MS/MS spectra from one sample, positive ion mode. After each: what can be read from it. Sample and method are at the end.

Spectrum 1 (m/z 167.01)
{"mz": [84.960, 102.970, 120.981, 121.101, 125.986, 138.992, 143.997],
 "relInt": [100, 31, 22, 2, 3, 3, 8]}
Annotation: Probably not a sample metabolite as such: calcium adduct ion, CaC3H8N2O2Na+. Estimated probability 0.86. tR 352 s.

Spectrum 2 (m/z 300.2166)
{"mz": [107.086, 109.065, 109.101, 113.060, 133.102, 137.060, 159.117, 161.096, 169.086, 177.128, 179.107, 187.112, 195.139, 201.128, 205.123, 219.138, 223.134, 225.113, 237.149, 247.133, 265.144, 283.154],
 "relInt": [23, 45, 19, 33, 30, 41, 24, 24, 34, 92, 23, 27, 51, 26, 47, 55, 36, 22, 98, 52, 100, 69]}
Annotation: Fragments with one fitting formula: 169.086 C9H13O3+, 113.060 C6H9O2+, 109.101 C8H13+, 109.065 C7H9O+, 107.086 C8H11+. tR 373 s.

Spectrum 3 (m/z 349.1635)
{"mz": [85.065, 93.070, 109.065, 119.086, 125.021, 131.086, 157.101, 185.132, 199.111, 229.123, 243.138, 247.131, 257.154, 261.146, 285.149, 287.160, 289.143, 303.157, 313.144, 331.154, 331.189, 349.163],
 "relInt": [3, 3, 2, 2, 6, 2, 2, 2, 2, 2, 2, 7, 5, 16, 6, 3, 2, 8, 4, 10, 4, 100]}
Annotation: Fragments with one fitting formula: 157.101 C12H13+, 131.086 C10H11+, 119.086 C9H11+, 109.065 C7H9O+, 93.070 C7H9+, 85.065 C5H9O+. tR 364 s.

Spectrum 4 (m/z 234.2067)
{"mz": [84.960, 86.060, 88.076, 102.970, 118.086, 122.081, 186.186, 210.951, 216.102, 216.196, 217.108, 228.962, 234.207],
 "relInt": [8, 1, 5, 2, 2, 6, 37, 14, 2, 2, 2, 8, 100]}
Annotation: Fragments with one fitting formula: 122.081 C4H12NO3+, 118.086 C5H12NO2+, 88.076 C4H10NO+. tR 346 s.

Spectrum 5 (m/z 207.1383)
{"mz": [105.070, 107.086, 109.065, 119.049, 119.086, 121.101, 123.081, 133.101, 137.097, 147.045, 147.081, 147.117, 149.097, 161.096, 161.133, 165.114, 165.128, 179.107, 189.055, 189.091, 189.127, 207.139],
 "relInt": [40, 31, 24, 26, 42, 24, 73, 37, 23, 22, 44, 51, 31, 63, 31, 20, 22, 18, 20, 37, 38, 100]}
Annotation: Fragments with one fitting formula: 165.128 C11H17O+, 161.133 C12H17+, 147.117 C11H15+, 137.097 C9H13O+, 133.101 C10H13+, 123.081 C8H11O+, 121.101 C9H13+, 119.086 C9H11+, 109.065 C7H9O+, 107.086 C8H11+, 105.070 C8H9+. tR 367 s.

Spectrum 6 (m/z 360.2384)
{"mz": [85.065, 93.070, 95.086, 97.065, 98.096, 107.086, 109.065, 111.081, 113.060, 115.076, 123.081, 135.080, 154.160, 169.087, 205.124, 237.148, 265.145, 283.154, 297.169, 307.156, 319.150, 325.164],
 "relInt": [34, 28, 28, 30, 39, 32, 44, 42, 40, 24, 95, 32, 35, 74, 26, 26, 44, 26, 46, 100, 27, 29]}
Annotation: Fragments with one fitting formula: 135.080 C9H11O+, 123.081 C8H11O+, 115.076 C6H11O2+, 113.060 C6H9O2+, 111.081 C7H11O+, 109.065 C7H9O+, 107.086 C8H11+, 98.096 C6H12N+, 97.065 C6H9O+, 95.086 C7H11+, 93.070 C7H9+, 85.065 C5H9O+. tR 351 s.

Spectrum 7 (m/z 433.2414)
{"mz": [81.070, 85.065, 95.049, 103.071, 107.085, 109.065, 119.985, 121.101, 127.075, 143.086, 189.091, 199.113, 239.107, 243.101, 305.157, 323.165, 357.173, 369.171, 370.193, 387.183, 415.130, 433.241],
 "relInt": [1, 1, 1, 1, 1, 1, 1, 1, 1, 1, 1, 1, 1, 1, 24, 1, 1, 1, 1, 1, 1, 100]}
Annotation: Fragments with one fitting formula: 107.085 C8H11+. tR 353 s.

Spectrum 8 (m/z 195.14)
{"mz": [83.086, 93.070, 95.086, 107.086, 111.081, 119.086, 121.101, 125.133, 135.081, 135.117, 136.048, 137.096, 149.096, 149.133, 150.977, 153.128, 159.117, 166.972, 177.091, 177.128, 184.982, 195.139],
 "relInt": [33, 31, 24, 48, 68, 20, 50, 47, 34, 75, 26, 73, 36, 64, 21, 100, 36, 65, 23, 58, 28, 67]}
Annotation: Fragments with one fitting formula: 153.128 C10H17O+, 149.133 C11H17+, 149.096 C10H13O+, 137.096 C9H13O+, 135.117 C10H15+, 135.081 C9H11O+, 125.133 C9H17+, 121.101 C9H13+, 119.086 C9H11+, 111.081 C7H11O+, 107.086 C8H11+, 95.086 C7H11+, 93.070 C7H9+, 83.086 C6H11+. tR 357 s.

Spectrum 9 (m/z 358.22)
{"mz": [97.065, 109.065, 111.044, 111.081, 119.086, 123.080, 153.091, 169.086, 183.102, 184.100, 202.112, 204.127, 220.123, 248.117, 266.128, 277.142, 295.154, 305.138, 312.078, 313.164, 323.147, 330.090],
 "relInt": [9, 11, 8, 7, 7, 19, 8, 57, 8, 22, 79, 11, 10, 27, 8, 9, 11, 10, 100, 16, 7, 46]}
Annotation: Fragments with one fitting formula: 123.080 C8H11O+, 119.086 C9H11+, 111.044 C6H7O2+, 109.065 C7H9O+, 97.065 C6H9O+. tR 350 s.

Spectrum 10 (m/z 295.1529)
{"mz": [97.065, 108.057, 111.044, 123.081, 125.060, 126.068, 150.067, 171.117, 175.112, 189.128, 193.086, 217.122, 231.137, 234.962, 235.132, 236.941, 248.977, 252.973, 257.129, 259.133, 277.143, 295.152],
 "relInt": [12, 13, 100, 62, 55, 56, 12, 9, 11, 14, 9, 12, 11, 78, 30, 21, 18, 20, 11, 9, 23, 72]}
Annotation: Fragments with one fitting formula: 171.117 C13H15+, 125.060 C7H9O2+, 123.081 C8H11O+, 111.044 C6H7O2+, 97.065 C6H9O+. tR 356 s.

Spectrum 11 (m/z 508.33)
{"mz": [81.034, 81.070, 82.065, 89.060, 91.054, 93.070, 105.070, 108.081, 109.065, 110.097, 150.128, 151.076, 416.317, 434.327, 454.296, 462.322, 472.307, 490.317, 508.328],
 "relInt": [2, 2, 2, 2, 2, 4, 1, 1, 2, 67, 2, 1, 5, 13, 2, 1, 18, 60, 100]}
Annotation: Fragments with one fitting formula: 110.097 C7H12N+, 93.070 C7H9+. tR 375 s.

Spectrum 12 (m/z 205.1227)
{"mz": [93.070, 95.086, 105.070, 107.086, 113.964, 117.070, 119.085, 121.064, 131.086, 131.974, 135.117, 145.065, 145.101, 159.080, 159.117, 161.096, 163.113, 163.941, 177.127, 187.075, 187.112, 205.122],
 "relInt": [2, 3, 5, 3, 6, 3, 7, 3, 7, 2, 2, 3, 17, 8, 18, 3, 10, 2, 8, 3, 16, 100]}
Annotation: Fragments with one fitting formula: 159.117 C12H15+, 145.101 C11H13+, 135.117 C10H15+, 131.086 C10H11+, 119.085 C9H11+, 117.070 C9H9+, 107.086 C8H11+, 105.070 C8H9+, 95.086 C7H11+, 93.070 C7H9+. tR 359 s.

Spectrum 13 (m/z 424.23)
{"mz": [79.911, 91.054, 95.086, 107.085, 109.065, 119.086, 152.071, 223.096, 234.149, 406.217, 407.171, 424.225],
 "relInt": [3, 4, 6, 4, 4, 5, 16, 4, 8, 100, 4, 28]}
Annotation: Fragments with one fitting formula: 152.071 C8H10NO2+, 95.086 C7H11+. tR 344 s.

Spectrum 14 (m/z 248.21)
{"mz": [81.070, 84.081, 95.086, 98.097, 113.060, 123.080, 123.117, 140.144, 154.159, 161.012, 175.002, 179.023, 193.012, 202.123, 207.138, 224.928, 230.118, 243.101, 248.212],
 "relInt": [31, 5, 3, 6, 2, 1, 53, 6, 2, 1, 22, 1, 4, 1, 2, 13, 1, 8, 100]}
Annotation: Fragments with one fitting formula: 140.144 C9H18N+, 123.117 C9H15+, 98.097 C6H12N+, 84.081 C5H10N+, 81.070 C6H9+. tR 363 s.

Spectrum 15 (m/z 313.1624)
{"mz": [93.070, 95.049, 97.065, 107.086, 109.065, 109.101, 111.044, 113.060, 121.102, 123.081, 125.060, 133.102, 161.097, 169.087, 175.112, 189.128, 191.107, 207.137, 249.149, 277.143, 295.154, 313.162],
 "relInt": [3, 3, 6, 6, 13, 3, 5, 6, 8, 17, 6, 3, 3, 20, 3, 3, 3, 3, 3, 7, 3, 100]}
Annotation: Fragments with one fitting formula: 133.102 C10H13+, 123.081 C8H11O+, 121.102 C9H13+, 113.060 C6H9O2+, 111.044 C6H7O2+, 109.101 C8H13+, 109.065 C7H9O+, 107.086 C8H11+, 97.065 C6H9O+, 95.049 C6H7O+, 93.070 C7H9+. tR 340 s.

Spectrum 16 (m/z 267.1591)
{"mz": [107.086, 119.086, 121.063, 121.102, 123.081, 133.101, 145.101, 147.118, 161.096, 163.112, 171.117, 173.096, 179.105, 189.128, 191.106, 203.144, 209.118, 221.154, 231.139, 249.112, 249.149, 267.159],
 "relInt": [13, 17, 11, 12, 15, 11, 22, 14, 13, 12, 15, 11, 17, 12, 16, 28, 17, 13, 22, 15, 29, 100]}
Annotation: Fragments with one fitting formula: 163.112 C11H15O+, 147.118 C11H15+, 145.101 C11H13+, 133.101 C10H13+, 123.081 C8H11O+, 121.102 C9H13+, 119.086 C9H11+, 107.086 C8H11+. tR 341 s.

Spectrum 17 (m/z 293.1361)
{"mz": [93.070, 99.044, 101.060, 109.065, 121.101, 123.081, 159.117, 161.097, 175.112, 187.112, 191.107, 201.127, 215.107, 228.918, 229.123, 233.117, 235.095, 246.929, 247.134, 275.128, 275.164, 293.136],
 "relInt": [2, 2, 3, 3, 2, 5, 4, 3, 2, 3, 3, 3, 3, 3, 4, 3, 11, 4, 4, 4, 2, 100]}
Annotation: Fragments with one fitting formula: 121.101 C9H13+, 109.065 C7H9O+, 101.060 C5H9O2+, 99.044 C5H7O2+, 93.070 C7H9+. tR 360 s.

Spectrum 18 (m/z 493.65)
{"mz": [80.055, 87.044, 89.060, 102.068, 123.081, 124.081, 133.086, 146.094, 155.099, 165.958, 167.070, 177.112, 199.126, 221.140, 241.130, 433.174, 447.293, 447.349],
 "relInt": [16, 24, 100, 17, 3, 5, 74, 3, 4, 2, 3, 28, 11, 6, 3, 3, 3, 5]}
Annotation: Fragments with one fitting formula: 133.086 C6H13O3+, 89.060 C4H9O2+, 87.044 C4H7O2+. Possible markers: 133.086 (polyethylene glycol unit), 89.060 (polyethylene glycol unit). tR 371 s.

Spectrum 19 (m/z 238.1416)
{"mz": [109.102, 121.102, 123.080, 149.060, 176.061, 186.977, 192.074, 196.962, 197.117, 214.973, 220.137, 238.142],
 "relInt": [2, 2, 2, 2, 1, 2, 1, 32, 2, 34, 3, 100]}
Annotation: Fragments with one fitting formula: 109.102 C8H13+. tR 348 s.

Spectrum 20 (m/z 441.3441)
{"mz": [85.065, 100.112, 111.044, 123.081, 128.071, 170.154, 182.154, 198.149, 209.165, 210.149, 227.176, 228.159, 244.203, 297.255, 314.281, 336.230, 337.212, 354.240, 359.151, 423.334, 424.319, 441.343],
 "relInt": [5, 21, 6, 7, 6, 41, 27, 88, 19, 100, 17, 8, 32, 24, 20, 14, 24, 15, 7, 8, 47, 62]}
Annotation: Fragments with one fitting formula: 170.154 C10H20NO+, 128.071 C6H10NO2+, 123.081 C8H11O+, 111.044 C6H7O2+, 100.112 C6H14N+, 85.065 C5H9O+. tR 349 s.

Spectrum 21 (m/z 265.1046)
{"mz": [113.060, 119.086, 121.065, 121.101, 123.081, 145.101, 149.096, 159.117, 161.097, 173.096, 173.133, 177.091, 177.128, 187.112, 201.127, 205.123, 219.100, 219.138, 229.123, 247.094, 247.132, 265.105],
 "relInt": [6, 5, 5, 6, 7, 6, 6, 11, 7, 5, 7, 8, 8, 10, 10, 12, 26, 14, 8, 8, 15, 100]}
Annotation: Fragments with one fitting formula: 149.096 C10H13O+, 123.081 C8H11O+, 121.101 C9H13+, 121.065 C8H9O+, 119.086 C9H11+, 113.060 C6H9O2+. tR 350 s.

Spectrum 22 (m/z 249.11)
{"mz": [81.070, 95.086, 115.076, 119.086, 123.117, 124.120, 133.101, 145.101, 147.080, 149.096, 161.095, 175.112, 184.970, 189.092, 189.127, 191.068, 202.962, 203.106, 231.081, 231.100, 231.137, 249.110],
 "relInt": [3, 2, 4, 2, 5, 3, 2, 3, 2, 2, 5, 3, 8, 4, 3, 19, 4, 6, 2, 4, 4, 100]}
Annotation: Fragments with one fitting formula: 149.096 C10H13O+, 133.101 C10H13+, 123.117 C9H15+, 119.086 C9H11+, 115.076 C6H11O2+, 95.086 C7H11+, 81.070 C6H9+. tR 362 s.

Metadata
Acquired on: Q-Exactive
Material: culture dissolved organic matter
Extract: unfiltered
Run type: medium control
Project: Pseudonitzschia Metabolomes
